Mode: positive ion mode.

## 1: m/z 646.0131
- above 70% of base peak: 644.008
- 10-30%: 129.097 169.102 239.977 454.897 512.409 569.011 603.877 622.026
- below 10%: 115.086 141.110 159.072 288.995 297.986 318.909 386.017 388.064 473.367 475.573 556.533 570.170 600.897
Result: Fragments with one fitting formula: 115.086 C5H11N2O+. Retention time: 2.7 min.

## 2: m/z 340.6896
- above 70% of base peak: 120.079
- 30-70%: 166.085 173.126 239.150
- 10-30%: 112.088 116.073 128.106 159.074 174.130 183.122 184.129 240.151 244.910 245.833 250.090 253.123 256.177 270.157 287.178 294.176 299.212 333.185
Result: Unassigned. Retention time: 2.8 min.

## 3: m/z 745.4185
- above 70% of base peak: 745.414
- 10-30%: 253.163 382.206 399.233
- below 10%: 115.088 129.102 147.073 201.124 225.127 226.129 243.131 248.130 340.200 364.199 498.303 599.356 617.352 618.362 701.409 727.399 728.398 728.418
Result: Neutral losses: C6H10O4 to 599.356. Fragments with one fitting formula: 129.102 C6H13N2O+. Retention time: 3.1 min.

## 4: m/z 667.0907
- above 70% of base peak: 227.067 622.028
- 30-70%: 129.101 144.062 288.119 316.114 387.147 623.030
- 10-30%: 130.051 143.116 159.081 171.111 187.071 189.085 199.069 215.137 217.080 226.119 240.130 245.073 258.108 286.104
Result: No confident match or formula. Retention time: 3.6 min.

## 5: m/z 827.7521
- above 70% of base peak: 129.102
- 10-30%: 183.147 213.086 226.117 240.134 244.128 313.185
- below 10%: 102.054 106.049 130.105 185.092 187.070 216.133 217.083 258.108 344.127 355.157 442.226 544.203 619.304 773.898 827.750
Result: Fragments with one fitting formula: 106.049 C3H8NO3+, 102.054 C4H8NO2+. Retention time: 3.7 min.

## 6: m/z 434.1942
- above 70% of base peak: 159.084 [C8H15OS+]
- 30-70%: 162.021 [C5H8NO3S+] 202.126 [C10H20NOS+] 287.141 [C13H23N2O3S+]
- 10-30%: 99.077 107.084 [C8H11+] 109.101 [C8H13+] 116.016 [C4H6NOS+] 127.111 [C8H15O+] 129.069 [C10H9+] 130.047 144.013 [CH6NO7+] 160.085 179.047 [C5H11N2O3S+] 184.118 189.026 [C6H7NO6+•] 233.058 270.104 [C15H16N3S+] 288.138 [C12H22N3O3S+] 290.140 [C13H24NO4S+] 313.153 359.158
Result: Likely formula C18H31N3O7S ([M+H]+, ion C18H32N3O7S+). Class: Carboxylic acids and derivatives. A better scan would help confirm this. (p = 0.92). Retention time: 4.3 min.
Structure candidates for C18H31N3O7S [M+H]+, most likely first: CCCCCC(=O)CCSCC(NC(=O)CCC(N)C(=O)O)C(=O)NCC(=O)O (in silico) 18%; not listed 82%

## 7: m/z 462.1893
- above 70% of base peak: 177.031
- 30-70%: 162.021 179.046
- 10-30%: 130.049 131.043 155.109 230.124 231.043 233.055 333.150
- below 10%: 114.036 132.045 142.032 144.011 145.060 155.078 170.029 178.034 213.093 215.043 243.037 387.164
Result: Fragments with one fitting formula: 145.060 C5H9N2O3+, 130.049 C5H8NO3+. Retention time: 4.4 min.

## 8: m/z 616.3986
- above 70% of base peak: 518.428 [C31H56N3O3+ loss of H2O4S] 536.442 [C31H58N3O4+ loss of SO3]
- 30-70%: 519.433 537.442
- 10-30%: 129.101 [C6H13N2O+] 136.072 [C3H10N3O3+] 176.115 183.111 [C9H15N2O2+] 200.099 394.310 412.332 447.354 502.384 538.451
- below 10%: 110.071 [C5H8N3+] 226.151 302.130 349.976 367.259 431.344 520.423 585.084
Result: Likely formula C31H57N3O7S ([M+H]+, ion C31H58N3O7S+). A better scan would help confirm this. (p = 0.80). Retention time: 5.1 min.
Structure candidates for C31H57N3O7S [M+H]+, most likely first: CC(CCC(=O)NCCCCNCCCN)C1CCC2C3C(O)CC4CC(OS(=O)(=O)O)CCC4(C)C3CC(O)C12C (in silico) 5%; CC(CCC(=O)NCCCNCCCCN)C1CCC2C3C(O)CC4CC(OS(=O)(=O)O)CCC4(C)C3CC(O)C12C (in silico) 5%; not listed 90%

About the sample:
Organism or sample type: Mus musculus
Acquired on: maXis
Preparation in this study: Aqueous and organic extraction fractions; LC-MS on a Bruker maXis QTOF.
This injection: extract: aqueous
Data set: Mouse dataset
Keywords: Mouse
